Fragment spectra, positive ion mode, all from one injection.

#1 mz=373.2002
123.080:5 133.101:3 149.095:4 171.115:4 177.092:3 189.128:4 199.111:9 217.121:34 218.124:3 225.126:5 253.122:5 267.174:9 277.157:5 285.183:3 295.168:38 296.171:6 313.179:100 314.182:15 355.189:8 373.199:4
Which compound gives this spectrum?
C22H29O5+; most likely C22H28O5 as [M+H]+. No structure assigned. (p = 0.83). RT 11.0 min.
Peaks: 373.199 C22H29O5+ precursor; 355.189 C22H27O4+ (H2O lost); 313.179 C20H25O3+ (C2H4O2 lost); 295.168 C20H23O2+ (C2H6O3 lost); 277.157 C20H21O+ (C2H8O4 lost); 267.174 C19H23O+; 253.122 C17H17O2+; 225.126 C16H17O+; 217.121 C14H17O2+; 199.111 C14H15O+; 123.080 C8H11O+

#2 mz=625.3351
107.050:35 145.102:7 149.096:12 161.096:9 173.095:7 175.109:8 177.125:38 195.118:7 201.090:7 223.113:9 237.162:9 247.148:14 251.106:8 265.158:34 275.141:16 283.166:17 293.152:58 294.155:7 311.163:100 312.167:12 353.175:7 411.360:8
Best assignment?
C36H49O9+; most likely C36H48O9 as [M+H]+. No structure assigned. (p = 0.75). RT 11.1 min.
Peaks: 353.175 C22H25O4+; 311.163 C20H23O3+; 293.152 C20H21O2+; 283.166 C19H23O2+; 275.141 C20H19O+; 265.158 C19H21O+; 251.106 C17H15O2+; 247.148 C19H19+; 237.162 C18H21+; 201.090 C13H13O2+; 177.125 C12H17O+; 173.095 C12H13O+; 161.096 C11H13O+; 149.096 C10H13O+

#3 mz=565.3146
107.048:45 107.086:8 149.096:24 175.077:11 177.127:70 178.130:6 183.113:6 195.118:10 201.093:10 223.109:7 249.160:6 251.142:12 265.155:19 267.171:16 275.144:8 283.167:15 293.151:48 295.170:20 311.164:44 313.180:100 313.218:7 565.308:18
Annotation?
Small ions: 149.096 C10H13O+. No formula scored well. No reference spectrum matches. RT 11.1 min.

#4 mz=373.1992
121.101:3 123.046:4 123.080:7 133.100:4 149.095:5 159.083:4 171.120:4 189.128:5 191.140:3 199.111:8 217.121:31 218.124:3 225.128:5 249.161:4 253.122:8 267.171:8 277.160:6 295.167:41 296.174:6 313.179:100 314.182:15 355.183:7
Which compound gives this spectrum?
C22H29O5+; most likely C22H28O5 as [M+H]+. No structure assigned. (p = 0.83). RT 11.1 min.
Peaks: 313.179 C20H25O3+ (C2H4O2 lost); 295.167 C20H23O2+ (C2H6O3 lost); 267.171 C19H23O+; 253.122 C17H17O2+; 217.121 C14H17O2+; 199.111 C14H15O+; 149.095 C10H13O+; 123.080 C8H11O+

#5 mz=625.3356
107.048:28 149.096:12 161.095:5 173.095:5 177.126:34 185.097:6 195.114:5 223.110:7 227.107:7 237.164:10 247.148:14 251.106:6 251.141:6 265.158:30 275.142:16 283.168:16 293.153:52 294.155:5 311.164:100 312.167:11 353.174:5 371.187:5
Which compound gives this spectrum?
C36H49O9+; most likely C36H48O9 as [M+H]+. No structure assigned. (p = 0.75). RT 11.1 min.
Peaks: 353.174 C22H25O4+; 311.164 C20H23O3+; 293.153 C20H21O2+; 283.168 C19H23O2+; 275.142 C20H19O+; 265.158 C19H21O+; 251.141 C18H19O+; 251.106 C17H15O2+; 247.148 C19H19+; 227.107 C15H15O2+; 223.110 C16H15O+; 177.126 C12H17O+; 173.095 C12H13O+; 161.095 C11H13O+; 149.096 C10H13O+; 107.048 C7H7O+

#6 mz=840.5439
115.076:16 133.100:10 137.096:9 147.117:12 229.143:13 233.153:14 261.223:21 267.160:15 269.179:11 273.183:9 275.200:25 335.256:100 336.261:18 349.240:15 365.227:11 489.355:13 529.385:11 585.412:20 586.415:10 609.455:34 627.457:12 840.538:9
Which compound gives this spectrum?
Best ion formula, uncertain: C45H78NO13+. (p = 0.56). RT 11.2 min.
Peaks: 840.538 C45H78NO13+ precursor; 627.457 C39H63O6+; 609.455 C32H65O10+; 586.415 C28H60NO11+; 585.412 C36H57O6+; 529.385 C33H53O5+; 489.355 C30H49O5+; 349.240 C24H31NO+•; 335.256 C21H35O3+; 275.200 C18H27O2+; 273.183 C18H25O2+; 267.160 C18H21NO+•; 233.153 C15H21O2+; 229.143 C12H21O4+; 147.117 C11H15+; 137.096 C9H13O+

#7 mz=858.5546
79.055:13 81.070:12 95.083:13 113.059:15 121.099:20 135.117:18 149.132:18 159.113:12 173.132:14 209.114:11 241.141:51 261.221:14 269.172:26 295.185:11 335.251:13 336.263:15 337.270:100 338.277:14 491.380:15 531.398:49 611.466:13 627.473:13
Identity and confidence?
Small ions: 173.132 C13H17+, 135.117 C10H15+, 81.070 C6H9+. No formula scored well. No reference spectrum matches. RT 11.3 min.

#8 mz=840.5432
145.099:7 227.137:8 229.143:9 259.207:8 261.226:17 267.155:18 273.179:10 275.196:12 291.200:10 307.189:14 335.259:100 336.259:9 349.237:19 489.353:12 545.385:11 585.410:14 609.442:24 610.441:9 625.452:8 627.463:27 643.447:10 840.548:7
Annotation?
No formula scored well. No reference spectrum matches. RT 11.3 min.

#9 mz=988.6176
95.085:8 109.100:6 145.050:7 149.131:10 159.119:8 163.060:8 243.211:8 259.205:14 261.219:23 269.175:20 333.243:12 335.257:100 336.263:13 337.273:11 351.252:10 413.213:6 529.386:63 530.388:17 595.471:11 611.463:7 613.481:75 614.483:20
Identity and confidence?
Small ions: 109.100 C8H13+, 95.085 C7H11+. No formula scored well. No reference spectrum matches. RT 11.4 min.

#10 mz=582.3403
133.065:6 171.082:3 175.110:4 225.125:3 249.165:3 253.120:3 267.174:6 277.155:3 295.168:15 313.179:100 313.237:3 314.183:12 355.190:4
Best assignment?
C34H48NO7+; most likely C34H44O7 as [M+NH4]+. No structure assigned. (p = 0.89). RT 11.4 min.
Peaks: 355.190 C22H27O4+; 313.179 C20H25O3+; 295.168 C20H23O2+; 267.174 C19H23O+; 175.110 C12H15O+

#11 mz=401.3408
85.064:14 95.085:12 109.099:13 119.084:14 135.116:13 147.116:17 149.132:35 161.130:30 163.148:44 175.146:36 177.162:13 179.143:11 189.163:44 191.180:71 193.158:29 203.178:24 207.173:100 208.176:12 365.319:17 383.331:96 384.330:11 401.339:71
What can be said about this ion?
C27H45O2+; most likely C27H44O2 as [M+H]+. No structure assigned. (p = 0.80). RT 11.6 min.
Candidates for C27H44O2 [M+H]+, with the chance of each: CC1(C)C(O)CCC2(C)C1CCC1(C)C2CCC2C1(C)CCC1(C)CCC3OC321: 10%; CC12CCC(=O)C1C1CCC3C4(C)CCC(O)C(C)(C)C4CCC3(C)C1(C)CC2: 9%; none of these: 81%
Peaks: 401.339 C27H45O2+ precursor; 383.331 C27H43O+ (H2O lost); 365.319 C27H41+ (2 H2O lost); 207.173 C14H23O+; 203.178 C15H23+; 193.158 C13H21O+; 189.163 C14H21+; 179.143 C12H19O+; 177.162 C13H21+; 175.146 C13H19+; 163.148 C12H19+; 147.116 C11H15+; 135.116 C10H15+; 119.084 C9H11+; 95.085 C7H11+; 85.064 C5H9O+

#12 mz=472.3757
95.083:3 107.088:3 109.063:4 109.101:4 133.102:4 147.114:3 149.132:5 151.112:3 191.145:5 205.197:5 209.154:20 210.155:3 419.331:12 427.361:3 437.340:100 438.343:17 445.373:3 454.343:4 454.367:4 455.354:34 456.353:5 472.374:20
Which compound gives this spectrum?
C30H50NO3+; most likely C30H46O3 as [M+NH4]+. No structure assigned. A better scan would help confirm this. (p = 0.91). RT 11.7 min.
Peaks: 472.374 C30H50NO3+ precursor; 454.367 C30H48NO2+ (H2O lost); 437.340 C30H45O2+ (H2O + NH3 lost); 419.331 C30H43O+ (2 H2O + NH3 lost)

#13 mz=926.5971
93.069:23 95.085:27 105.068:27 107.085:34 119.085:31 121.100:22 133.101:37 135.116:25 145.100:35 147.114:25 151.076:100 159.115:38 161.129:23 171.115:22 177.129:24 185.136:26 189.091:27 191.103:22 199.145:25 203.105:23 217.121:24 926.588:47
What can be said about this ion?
Small ions: 159.115 C12H15+, 145.100 C11H13+, 135.116 C10H15+, 119.085 C9H11+, 107.085 C8H11+, 95.085 C7H11+, 93.069 C7H9+. No formula scored well. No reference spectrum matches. RT 11.7 min.

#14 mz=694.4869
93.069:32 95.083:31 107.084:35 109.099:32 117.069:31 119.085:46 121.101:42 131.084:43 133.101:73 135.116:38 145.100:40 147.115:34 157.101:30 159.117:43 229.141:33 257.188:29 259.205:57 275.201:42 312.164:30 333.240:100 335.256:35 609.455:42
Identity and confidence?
Small ions: 157.101 C12H13+, 145.100 C11H13+, 135.116 C10H15+, 119.085 C9H11+, 117.069 C9H9+, 93.069 C7H9+. No formula scored well. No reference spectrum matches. RT 11.7 min.

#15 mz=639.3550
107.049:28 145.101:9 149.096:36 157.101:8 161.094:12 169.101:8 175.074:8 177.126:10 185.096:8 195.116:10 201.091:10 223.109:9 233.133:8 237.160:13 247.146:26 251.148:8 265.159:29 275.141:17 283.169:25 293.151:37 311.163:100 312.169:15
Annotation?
Small ions: 169.101 C13H13+, 149.096 C10H13O+, 145.101 C11H13+, 107.049 C7H7O+. No formula scored well. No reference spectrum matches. RT 11.8 min.

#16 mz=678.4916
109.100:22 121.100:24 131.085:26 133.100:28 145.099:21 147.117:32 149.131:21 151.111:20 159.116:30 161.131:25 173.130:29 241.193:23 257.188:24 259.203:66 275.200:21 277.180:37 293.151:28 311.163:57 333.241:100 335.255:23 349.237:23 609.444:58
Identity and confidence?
Best ion formula, uncertain: C39H68NO8+. (p = 0.88). RT 11.8 min.
Peaks: 335.255 C21H35O3+; 333.241 C21H33O3+; 311.163 C20H23O3+; 293.151 C20H21O2+; 277.180 C17H25O3+; 275.200 C18H27O2+; 259.203 C18H27O+; 257.188 C18H25O+; 241.193 C18H25+; 159.116 C12H15+; 151.111 C10H15O+; 147.117 C11H15+; 145.099 C11H13+; 131.085 C10H11+; 109.100 C8H13+

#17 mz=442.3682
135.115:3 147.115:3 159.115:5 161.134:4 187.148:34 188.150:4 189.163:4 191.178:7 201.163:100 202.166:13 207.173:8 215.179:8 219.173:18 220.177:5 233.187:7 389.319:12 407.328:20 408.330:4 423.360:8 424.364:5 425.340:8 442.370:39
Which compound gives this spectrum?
Small ions: 159.115 C12H15+. Ranked ion formulas (unconfirmed): C29H48NO2+ (71% of fragment height); C26H52NO2S+ (59% of fragment height). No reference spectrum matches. RT 11.8 min.

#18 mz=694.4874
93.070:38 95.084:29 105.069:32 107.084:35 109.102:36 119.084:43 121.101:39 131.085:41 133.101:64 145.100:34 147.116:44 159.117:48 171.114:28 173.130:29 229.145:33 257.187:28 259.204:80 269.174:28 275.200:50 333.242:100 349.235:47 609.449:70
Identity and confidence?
Ranked ion formulas (unconfirmed): C39H68NO9+ (83% of fragment height). Top candidate: [M+H]+ of C39H67NO9. If C39H68NO9+: fragment formulas: 349.235 C21H33O4+, 333.242 C21H33O3+, 275.200 C18H27O2+, 269.174 C15H25O4+, 259.204 C18H27O+, 257.187 C18H25O+, 159.117 C12H15+, 147.116 C11H15+, 145.100 C11H13+, 131.085 C10H11+, 119.084 C9H11+, 105.069 C8H9+, 93.070 C7H9+. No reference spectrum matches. RT 11.8 min.

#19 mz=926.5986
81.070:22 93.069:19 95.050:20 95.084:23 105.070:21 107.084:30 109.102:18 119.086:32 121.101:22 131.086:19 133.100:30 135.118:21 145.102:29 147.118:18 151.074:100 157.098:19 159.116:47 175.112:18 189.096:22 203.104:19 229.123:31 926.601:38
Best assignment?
Small ions: 159.116 C12H15+, 131.086 C10H11+, 105.070 C8H9+, 95.084 C7H11+, 93.069 C7H9+, 81.070 C6H9+. No formula scored well. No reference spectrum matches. RT 11.9 min.

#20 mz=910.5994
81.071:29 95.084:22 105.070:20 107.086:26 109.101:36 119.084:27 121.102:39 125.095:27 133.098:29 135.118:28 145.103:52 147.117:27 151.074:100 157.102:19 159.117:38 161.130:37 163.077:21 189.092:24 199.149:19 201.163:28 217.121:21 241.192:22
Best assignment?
Small ions: 159.117 C12H15+, 147.117 C11H15+, 109.101 C8H13+, 107.086 C8H11+, 95.084 C7H11+. No formula scored well. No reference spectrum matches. RT 12.0 min.

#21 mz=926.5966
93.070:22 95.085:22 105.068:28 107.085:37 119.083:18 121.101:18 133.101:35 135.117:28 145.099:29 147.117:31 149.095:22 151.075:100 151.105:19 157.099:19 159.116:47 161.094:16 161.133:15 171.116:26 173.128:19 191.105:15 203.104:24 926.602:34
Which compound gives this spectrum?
Small ions: 171.116 C13H15+, 159.116 C12H15+, 135.117 C10H15+, 107.085 C8H11+, 95.085 C7H11+, 93.070 C7H9+. No formula scored well. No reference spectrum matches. RT 12.0 min.

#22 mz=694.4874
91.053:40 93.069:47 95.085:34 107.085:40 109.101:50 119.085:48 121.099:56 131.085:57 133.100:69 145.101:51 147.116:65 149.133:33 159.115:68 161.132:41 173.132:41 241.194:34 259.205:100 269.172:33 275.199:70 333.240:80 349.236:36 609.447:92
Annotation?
Small ions: 173.132 C13H17+, 147.116 C11H15+, 145.101 C11H13+, 131.085 C10H11+, 119.085 C9H11+, 109.101 C8H13+, 107.085 C8H11+, 95.085 C7H11+, 93.069 C7H9+, 91.053 C7H7+. Ranked ion formulas (unconfirmed): C39H68NO9+ (95% of fragment height). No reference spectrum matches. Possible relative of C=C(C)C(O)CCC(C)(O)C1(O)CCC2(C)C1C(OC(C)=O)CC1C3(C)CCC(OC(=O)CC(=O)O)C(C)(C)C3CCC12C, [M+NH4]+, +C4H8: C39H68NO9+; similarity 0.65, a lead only. RT 12.1 min.

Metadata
Organism: Euphorbia lathyris
Acquired on: Maxis II q-TOF
Preparation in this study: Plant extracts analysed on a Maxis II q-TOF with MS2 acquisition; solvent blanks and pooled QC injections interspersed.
Title: Various plant parts
